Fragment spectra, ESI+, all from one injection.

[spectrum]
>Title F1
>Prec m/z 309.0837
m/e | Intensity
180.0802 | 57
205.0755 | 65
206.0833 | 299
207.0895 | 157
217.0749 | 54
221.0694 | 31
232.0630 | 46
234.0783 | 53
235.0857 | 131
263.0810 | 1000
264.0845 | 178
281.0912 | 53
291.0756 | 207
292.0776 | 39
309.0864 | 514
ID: Likely Flazin, O=C(O)c1cc2c([nH]c3ccccc32)c(-c2ccc(CO)o2)n1 (C17H12N2O4, [M+H]+). Estimated probability 0.81. Retention 382 s.
Peak formulas, by exact mass: 180.0802 C13H10N+; 205.0755 C14H9N2+; 217.0749 C15H9N2+ (C2H4O4 lost); 235.0857 C15H11N2O+ (C2H2O3 lost); 263.0810 C16H11N2O2+ (CH2O2 lost); 281.0912 C16H13N2O3+ (CO lost); 291.0756 C17H11N2O3+ (H2O lost); 309.0864 precursor
Ranked candidates for C17H12N2O4 [M+H]+: Flazin, O=C(O)c1cc2c([nH]c3ccccc32)c(-c2ccc(CO)o2)n1 (0.81); not listed (0.19)

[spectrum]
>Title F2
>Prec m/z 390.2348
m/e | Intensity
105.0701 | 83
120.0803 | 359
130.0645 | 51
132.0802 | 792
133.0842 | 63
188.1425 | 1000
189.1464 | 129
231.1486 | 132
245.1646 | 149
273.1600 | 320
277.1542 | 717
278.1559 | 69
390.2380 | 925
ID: Best ion formula, uncertain: C21H32N3O4+. Estimated probability 0.78. Retention 422 s.
Peak formulas, by exact mass: 105.0701 C8H9+; 120.0803 C8H10N+; 130.0645 C9H8N+; 132.0802 C9H10N+; 188.1425 C13H18N+; 231.1486 C14H19N2O+; 245.1646 C15H21N2O+; 273.1600 C16H21N2O2+; 277.1542 C15H21N2O3+; 390.2380 precursor

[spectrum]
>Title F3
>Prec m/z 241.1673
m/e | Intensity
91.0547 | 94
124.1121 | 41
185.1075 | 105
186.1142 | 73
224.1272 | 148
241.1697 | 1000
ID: Composition C16H21N2+; not identified further. Estimated probability 0.99. Retention 367 s.
Peak formulas, by exact mass: 91.0547 C7H7+; 124.1121 C8H14N+; 185.1075 C12H13N2+ (C4H8 lost); 241.1697 precursor

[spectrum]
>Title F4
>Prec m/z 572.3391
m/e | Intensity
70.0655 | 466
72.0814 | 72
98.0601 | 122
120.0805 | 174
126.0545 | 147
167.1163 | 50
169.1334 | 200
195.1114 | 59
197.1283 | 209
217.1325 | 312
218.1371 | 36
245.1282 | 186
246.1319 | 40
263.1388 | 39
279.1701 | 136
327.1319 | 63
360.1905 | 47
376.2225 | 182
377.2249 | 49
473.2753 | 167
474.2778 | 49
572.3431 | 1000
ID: [M+H]+ of C30H45N5O6; a weak lead is CC(C)CC(NC(=O)C(Cc1ccccc1)NC(=O)C1CCCN1C(=O)C1CCCN1C(=O)C(N)C(C)C)C(=O)O or something close to it. Likely class: Polypeptides. Estimated probability 0.62. Retention 374 s.
Peak formulas, by exact mass: 70.0655 C4H8N+; 72.0814 C4H10N+; 98.0601 C5H8NO+; 120.0805 C8H10N+; 126.0545 C6H8NO2+; 169.1334 C9H17N2O+; 197.1283 C10H17N2O2+; 217.1325 C13H17N2O+; 245.1282 C14H17N2O2+; 263.1388 C14H19N2O3+; 279.1701 C15H23N2O3+; 376.2225 C20H30N3O4+; 473.2753 C25H37N4O5+ (C5H9NO lost); 572.3431 precursor
Ranked candidates for C30H45N5O6 [M+H]+: CC(C)CC(NC(=O)C(Cc1ccccc1)NC(=O)C1CCCN1C(=O)C1CCCN1C(=O)C(N)C(C)C)C(=O)O (0.62); not listed (0.38)

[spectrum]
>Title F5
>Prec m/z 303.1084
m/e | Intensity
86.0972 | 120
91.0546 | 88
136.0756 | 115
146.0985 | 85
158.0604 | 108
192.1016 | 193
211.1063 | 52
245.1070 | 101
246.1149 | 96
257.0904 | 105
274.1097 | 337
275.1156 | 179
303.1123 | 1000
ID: Low-mass fragments fit 91.0546 C7H7+, 86.0972 C5H12N+. Possible markers: 91.0546 (benzyl or tropylium), 86.0972 (leucine or isoleucine immonium). Retention 366 s.

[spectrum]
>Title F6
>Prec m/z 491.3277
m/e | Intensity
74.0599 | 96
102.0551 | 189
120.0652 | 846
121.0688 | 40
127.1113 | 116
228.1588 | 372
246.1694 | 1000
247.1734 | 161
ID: Composition C24H47N2O8+; not identified further. A better scan would help confirm this. Estimated probability 0.96. Retention 376 s.
Peak formulas, by exact mass: 74.0599 C3H8NO+; 102.0551 C4H8NO2+; 120.0652 C4H10NO3+; 127.1113 C8H15O+; 228.1588 C12H22NO3+; 246.1694 C12H24NO4+

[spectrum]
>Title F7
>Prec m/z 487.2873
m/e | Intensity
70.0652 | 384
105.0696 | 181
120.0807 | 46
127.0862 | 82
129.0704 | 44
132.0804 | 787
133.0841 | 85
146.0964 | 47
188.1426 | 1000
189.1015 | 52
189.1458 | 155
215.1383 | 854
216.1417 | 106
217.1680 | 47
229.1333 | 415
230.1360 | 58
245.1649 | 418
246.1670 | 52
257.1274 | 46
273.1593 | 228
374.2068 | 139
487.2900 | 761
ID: Likely formula C26H38N4O5 ([M+H]+, ion C26H39N4O5+). Estimated probability 0.76. Retention 396 s.
Peak formulas, by exact mass: 70.0652 C4H8N+; 105.0696 C8H9+; 120.0807 C8H10N+; 127.0862 C6H11N2O+; 129.0704 C10H9+; 132.0804 C9H10N+; 146.0964 C10H12N+; 188.1426 C13H18N+; 189.1015 C11H13N2O+; 215.1383 C10H19N2O3+; 217.1680 C14H21N2+; 229.1333 C14H17N2O+; 245.1649 C15H21N2O+; 257.1274 C15H17N2O2+; 273.1593 C16H21N2O2+; 374.2068 C20H28N3O4+; 487.2900 precursor

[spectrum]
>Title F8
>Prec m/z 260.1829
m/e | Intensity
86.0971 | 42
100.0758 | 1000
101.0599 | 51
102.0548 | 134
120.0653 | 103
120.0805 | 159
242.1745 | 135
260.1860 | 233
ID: Best ion formula, uncertain: C13H26NO4+. Estimated probability 0.78. Retention 350 s.
Peak formulas, by exact mass: 86.0971 C5H12N+; 100.0758 C5H10NO+; 101.0599 C5H9O2+; 102.0548 C4H8NO2+; 120.0653 C4H10NO3+; 120.0805 C8H10N+; 242.1745 C13H24NO3+ (H2O lost); 260.1860 precursor

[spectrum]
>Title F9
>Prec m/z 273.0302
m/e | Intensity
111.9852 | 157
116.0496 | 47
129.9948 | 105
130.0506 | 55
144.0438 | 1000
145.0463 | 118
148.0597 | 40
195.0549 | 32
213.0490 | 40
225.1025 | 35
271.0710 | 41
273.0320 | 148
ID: Likely Indolokine A5, O=C(O)c1csc(C(=O)c2c[nH]c3ccccc23)n1 (C13H8N2O3S, [M+H]+). Likely class: Indoles and derivatives. Estimated probability 0.73. Retention 423 s.
Peak formulas, by exact mass: 111.9852 C4H2NOS+; 116.0496 C8H6N+ (*c1c[nH]c2ccccc12); 129.9948 C4H4NO2S+ (*c1nc(C(=O)O)cs1); 144.0438 C9H6NO+ (*C(=O)c1c[nH]c2ccccc12); 273.0320 precursor
Ranked candidates for C13H8N2O3S [M+H]+: Indolokine A5, O=C(O)c1csc(C(=O)c2c[nH]c3ccccc23)n1 (0.73); 1H-indole-3-carbonyl 1,3-thiazole-4-carboxylate, O=C(OC(=O)c1c[nH]c2ccccc12)c1cscn1 (0.03); not listed (0.24)

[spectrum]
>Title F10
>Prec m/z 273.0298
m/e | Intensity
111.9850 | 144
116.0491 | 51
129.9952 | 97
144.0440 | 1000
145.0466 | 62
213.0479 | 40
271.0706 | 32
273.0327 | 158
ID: Likely Indolokine A5, O=C(O)c1csc(C(=O)c2c[nH]c3ccccc23)n1 (C13H8N2O3S, [M+H]+). Likely class: Indoles and derivatives. Estimated probability 0.74. Retention 424 s.
Peak formulas, by exact mass: 111.9850 C4H2NOS+; 116.0491 C8H6N+ (*c1c[nH]c2ccccc12); 129.9952 C4H4NO2S+ (*c1nc(C(=O)O)cs1); 144.0440 C9H6NO+ (*C(=O)c1c[nH]c2ccccc12); 273.0327 precursor
Ranked candidates for C13H8N2O3S [M+H]+: Indolokine A5, O=C(O)c1csc(C(=O)c2c[nH]c3ccccc23)n1 (0.74); 1H-indole-3-carbonyl 1,3-thiazole-4-carboxylate, O=C(OC(=O)c1c[nH]c2ccccc12)c1cscn1 (0.03); not listed (0.23)

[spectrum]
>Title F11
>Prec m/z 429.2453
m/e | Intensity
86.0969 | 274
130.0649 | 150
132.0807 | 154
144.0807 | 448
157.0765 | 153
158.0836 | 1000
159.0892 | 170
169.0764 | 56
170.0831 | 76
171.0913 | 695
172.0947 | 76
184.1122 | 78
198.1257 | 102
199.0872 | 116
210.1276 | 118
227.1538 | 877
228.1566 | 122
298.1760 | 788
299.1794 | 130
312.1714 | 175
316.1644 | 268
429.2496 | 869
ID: Likely formula C23H32N4O4 ([M+H]+, ion C23H33N4O4+). Estimated probability 0.85. Retention 416 s.
Peak formulas, by exact mass: 86.0969 C5H12N+; 130.0649 C9H8N+; 132.0807 C9H10N+; 144.0807 C10H10N+; 157.0765 C10H9N2+; 169.0764 C11H9N2+; 171.0913 C11H11N2+; 184.1122 C13H14N+; 198.1257 C14H16N+; 199.0872 C12H11N2O+; 210.1276 C15H16N+; 227.1538 C15H19N2+; 298.1760 C14H24N3O4+; 312.1714 C18H22N3O2+; 316.1644 C17H22N3O3+; 429.2496 precursor

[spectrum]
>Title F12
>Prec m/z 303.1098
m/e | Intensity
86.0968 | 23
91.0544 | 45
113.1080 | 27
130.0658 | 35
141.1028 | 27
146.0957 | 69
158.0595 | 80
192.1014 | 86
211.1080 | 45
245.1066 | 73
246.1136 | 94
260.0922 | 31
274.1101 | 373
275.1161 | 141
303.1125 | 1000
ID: Likely formula C19H14N2O2 ([M+H]+, ion C19H15N2O2+). Estimated probability 0.76. Retention 369 s.
Peak formulas, by exact mass: 91.0544 C7H7+; 130.0658 C9H8N+; 158.0595 C10H8NO+; 245.1066 C17H13N2+ (C2H2O2 lost); 303.1125 precursor

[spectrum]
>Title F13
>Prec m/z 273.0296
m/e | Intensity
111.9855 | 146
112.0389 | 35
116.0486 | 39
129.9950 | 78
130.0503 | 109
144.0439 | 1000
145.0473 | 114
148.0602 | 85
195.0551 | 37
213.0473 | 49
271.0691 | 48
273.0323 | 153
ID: Likely Indolokine A5, O=C(O)c1csc(C(=O)c2c[nH]c3ccccc23)n1 (C13H8N2O3S, [M+H]+). Likely class: Indoles and derivatives. Estimated probability 0.73. Retention 422 s.
Peak formulas, by exact mass: 111.9855 C4H2NOS+; 129.9950 C4H4NO2S+ (*c1nc(C(=O)O)cs1); 144.0439 C9H6NO+ (*C(=O)c1c[nH]c2ccccc12); 273.0323 precursor
Ranked candidates for C13H8N2O3S [M+H]+: Indolokine A5, O=C(O)c1csc(C(=O)c2c[nH]c3ccccc23)n1 (0.73); 1H-indole-3-carbonyl 1,3-thiazole-4-carboxylate, O=C(OC(=O)c1c[nH]c2ccccc12)c1cscn1 (0.03); not listed (0.24)

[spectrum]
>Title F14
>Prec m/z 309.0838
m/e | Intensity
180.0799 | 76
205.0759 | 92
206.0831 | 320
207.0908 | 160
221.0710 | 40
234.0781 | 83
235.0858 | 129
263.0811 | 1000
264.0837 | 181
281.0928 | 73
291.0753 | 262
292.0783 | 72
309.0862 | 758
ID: Likely Flazin, O=C(O)c1cc2c([nH]c3ccccc32)c(-c2ccc(CO)o2)n1 (C17H12N2O4, [M+H]+). Likely class: Harmala alkaloids. Estimated probability 0.80. Retention 381 s.
Peak formulas, by exact mass: 180.0799 C13H10N+; 205.0759 C14H9N2+; 207.0908 C14H11N2+; 221.0710 C14H9N2O+ (C3H4O3 lost); 235.0858 C15H11N2O+ (C2H2O3 lost); 263.0811 C16H11N2O2+ (CH2O2 lost); 281.0928 C16H13N2O3+ (CO lost); 291.0753 C17H11N2O3+ (H2O lost); 309.0862 precursor
Ranked candidates for C17H12N2O4 [M+H]+: Flazin, O=C(O)c1cc2c([nH]c3ccccc32)c(-c2ccc(CO)o2)n1 (0.80); not listed (0.20)

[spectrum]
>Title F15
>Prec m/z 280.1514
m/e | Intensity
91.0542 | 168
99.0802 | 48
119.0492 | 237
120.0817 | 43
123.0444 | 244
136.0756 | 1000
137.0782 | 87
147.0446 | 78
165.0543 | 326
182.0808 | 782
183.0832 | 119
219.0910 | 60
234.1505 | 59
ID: Best ion formula, uncertain: C15H22NO4+. Estimated probability 0.65. Retention 364 s.
Peak formulas, by exact mass: 91.0542 C7H7+; 99.0802 C6H11O+; 119.0492 C8H7O+; 120.0817 C8H10N+; 123.0444 C7H7O2+; 136.0756 C8H10NO+; 147.0446 C9H7O2+; 165.0543 C9H9O3+; 182.0808 C9H12NO3+ (C6H10O lost); 234.1505 C14H20NO2+ (CH2O2 lost)

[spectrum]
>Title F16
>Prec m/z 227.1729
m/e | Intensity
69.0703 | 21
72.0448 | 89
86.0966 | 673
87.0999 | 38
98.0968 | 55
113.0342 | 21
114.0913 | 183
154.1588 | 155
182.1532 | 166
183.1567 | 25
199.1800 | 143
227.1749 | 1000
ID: [M+H]+ of C12H22N2O2; a weak lead is Cyclo(L-leucyl-leucyl), CC(C)CC1NC(=O)C(CC(C)C)NC1=O or something close to it. Likely class: Carboxylic acids and derivatives. Estimated probability 0.52. Retention 349 s.
Peak formulas, by exact mass: 72.0448 C3H6NO+; 86.0966 C5H12N+; 98.0968 C6H12N+; 114.0913 C6H12NO+; 154.1588 C10H20N+ (C2H3NO2 lost); 182.1532 C11H20NO+ (CH3NO lost); 199.1800 C11H23N2O+ (CO lost); 227.1749 precursor
Ranked candidates for C12H22N2O2 [M+H]+: Cyclo(L-leucyl-leucyl), CC(C)CC1NC(=O)C(CC(C)C)NC1=O (0.52); Cyclo-(Leu-Ile), CCC(C)C1N=C(O)C(CC(C)C)N=C1O (0.04); not listed (0.44)

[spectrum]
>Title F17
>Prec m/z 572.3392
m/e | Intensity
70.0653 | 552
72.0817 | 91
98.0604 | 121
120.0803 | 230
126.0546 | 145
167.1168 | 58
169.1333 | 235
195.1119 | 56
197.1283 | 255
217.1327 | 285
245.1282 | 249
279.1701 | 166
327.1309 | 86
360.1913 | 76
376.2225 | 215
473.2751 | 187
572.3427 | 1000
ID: [M+H]+ of C30H45N5O6; a weak lead is CC(C)CC(NC(=O)C(Cc1ccccc1)NC(=O)C1CCCN1C(=O)C1CCCN1C(=O)C(N)C(C)C)C(=O)O or something close to it. Likely class: Polypeptides. Estimated probability 0.61. Retention 376 s.
Peak formulas, by exact mass: 70.0653 C4H8N+; 72.0817 C4H10N+; 98.0604 C5H8NO+; 120.0803 C8H10N+; 126.0546 C6H8NO2+; 167.1168 C9H15N2O+; 169.1333 C9H17N2O+; 195.1119 C10H15N2O2+; 197.1283 C10H17N2O2+; 217.1327 C13H17N2O+; 245.1282 C14H17N2O2+; 279.1701 C15H23N2O3+; 360.1913 C19H26N3O4+; 376.2225 C20H30N3O4+; 473.2751 C25H37N4O5+ (C5H9NO lost); 572.3427 precursor
Ranked candidates for C30H45N5O6 [M+H]+: CC(C)CC(NC(=O)C(Cc1ccccc1)NC(=O)C1CCCN1C(=O)C1CCCN1C(=O)C(N)C(C)C)C(=O)O (0.61); not listed (0.39)

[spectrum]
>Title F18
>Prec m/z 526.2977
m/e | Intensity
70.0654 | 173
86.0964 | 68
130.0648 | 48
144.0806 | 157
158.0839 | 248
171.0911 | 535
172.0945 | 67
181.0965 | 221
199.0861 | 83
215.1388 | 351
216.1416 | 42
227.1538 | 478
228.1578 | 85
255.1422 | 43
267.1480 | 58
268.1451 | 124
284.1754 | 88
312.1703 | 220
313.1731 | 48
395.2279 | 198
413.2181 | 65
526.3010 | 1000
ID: Best ion formula, uncertain: C28H40N5O5+. Estimated probability 0.66. Retention 388 s.
Peak formulas, by exact mass: 70.0654 C4H8N+; 86.0964 C5H12N+; 130.0648 C9H8N+; 144.0806 C10H10N+; 171.0911 C11H11N2+; 181.0965 C9H13N2O2+; 199.0861 C12H11N2O+; 215.1388 C10H19N2O3+; 227.1538 C15H19N2+; 267.1480 C17H19N2O+; 268.1451 C16H18N3O+; 284.1754 C17H22N3O+; 312.1703 C18H22N3O2+; 395.2279 C19H31N4O5+; 526.3010 precursor
Ranked candidates for C28H39N5O5 [M+H]+: CC(C)CC1NC(C(=O)NCC(=O)N2CCCC2C(=O)NC(C(=O)O)C(C)C)Cc2c[nH]c3cccc1c23 (in silico) (0.11); not listed (0.89)

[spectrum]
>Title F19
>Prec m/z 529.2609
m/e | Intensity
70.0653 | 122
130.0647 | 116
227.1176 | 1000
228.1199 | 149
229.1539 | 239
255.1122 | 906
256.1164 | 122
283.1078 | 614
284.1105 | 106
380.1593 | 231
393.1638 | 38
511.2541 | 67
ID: Best ion formula, uncertain: C27H37N4O7+. Another ion of the same compound would help confirm this. Estimated probability 0.78. Retention 422 s.
Peak formulas, by exact mass: 70.0653 C4H8N+; 130.0647 C9H8N+; 227.1176 C14H15N2O+; 229.1539 C11H21N2O3+; 255.1122 C15H15N2O2+; 283.1078 C16H15N2O3+; 380.1593 C21H22N3O4+; 511.2541 C27H35N4O6+ (H2O lost)

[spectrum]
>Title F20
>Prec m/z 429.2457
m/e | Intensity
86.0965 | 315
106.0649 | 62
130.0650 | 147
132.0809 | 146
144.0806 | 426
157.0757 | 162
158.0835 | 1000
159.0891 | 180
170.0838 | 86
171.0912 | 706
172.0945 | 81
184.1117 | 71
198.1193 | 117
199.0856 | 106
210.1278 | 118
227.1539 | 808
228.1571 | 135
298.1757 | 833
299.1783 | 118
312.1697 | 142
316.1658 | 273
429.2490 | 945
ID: Likely formula C23H32N4O4 ([M+H]+, ion C23H33N4O4+). Estimated probability 0.85. Retention 413 s.
Peak formulas, by exact mass: 86.0965 C5H12N+; 106.0649 C7H8N+; 130.0650 C9H8N+; 132.0809 C9H10N+; 144.0806 C10H10N+; 157.0757 C10H9N2+; 171.0912 C11H11N2+; 184.1117 C13H14N+; 199.0856 C12H11N2O+; 210.1278 C15H16N+; 227.1539 C15H19N2+; 298.1757 C14H24N3O4+; 312.1697 C18H22N3O2+; 316.1658 C17H22N3O3+; 429.2490 precursor

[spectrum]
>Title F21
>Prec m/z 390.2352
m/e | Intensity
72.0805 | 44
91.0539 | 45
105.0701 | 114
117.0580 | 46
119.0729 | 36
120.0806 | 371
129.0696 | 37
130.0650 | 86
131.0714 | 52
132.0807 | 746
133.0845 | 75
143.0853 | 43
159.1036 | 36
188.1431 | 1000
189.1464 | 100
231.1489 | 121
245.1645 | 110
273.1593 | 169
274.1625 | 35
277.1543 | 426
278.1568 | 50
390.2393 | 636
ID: Best ion formula, uncertain: C21H32N3O4+. Estimated probability 0.78. Retention 392 s.
Peak formulas, by exact mass: 72.0805 C4H10N+; 91.0539 C7H7+; 105.0701 C8H9+; 120.0806 C8H10N+; 130.0650 C9H8N+; 131.0714 C6H11O3+; 132.0807 C9H10N+; 143.0853 C11H11+; 188.1431 C13H18N+; 231.1489 C14H19N2O+; 245.1645 C15H21N2O+; 273.1593 C16H21N2O2+; 277.1543 C15H21N2O3+; 390.2393 precursor

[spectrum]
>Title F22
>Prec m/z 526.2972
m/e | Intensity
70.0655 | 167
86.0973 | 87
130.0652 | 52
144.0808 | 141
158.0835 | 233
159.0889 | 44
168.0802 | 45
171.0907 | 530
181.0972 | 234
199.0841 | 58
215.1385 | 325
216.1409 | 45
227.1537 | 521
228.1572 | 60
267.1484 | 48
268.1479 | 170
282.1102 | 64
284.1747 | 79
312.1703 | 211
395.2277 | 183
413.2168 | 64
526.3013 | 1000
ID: Best ion formula, uncertain: C28H40N5O5+. Estimated probability 0.66. Retention 387 s.
Peak formulas, by exact mass: 70.0655 C4H8N+; 86.0973 C5H12N+; 130.0652 C9H8N+; 144.0808 C10H10N+; 168.0802 C12H10N+; 171.0907 C11H11N2+; 181.0972 C9H13N2O2+; 215.1385 C10H19N2O3+; 227.1537 C15H19N2+; 267.1484 C17H19N2O+; 284.1747 C17H22N3O+; 312.1703 C18H22N3O2+; 395.2277 C19H31N4O5+; 413.2168 C22H29N4O4+; 526.3013 precursor
Ranked candidates for C28H39N5O5 [M+H]+: CC(C)CC1NC(C(=O)NCC(=O)N2CCCC2C(=O)NC(C(=O)O)C(C)C)Cc2c[nH]c3cccc1c23 (in silico) (0.11); not listed (0.89)

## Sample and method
Species: Burkholderia
MS platform: impact
Preparation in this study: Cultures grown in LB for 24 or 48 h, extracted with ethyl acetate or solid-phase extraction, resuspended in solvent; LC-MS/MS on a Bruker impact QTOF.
Medium: LB
Time: 48 h
Extract: ethyl acetate
Title: Burkholderia trimethoprim LB
Keywords: Burkholderia, Trimethoprim
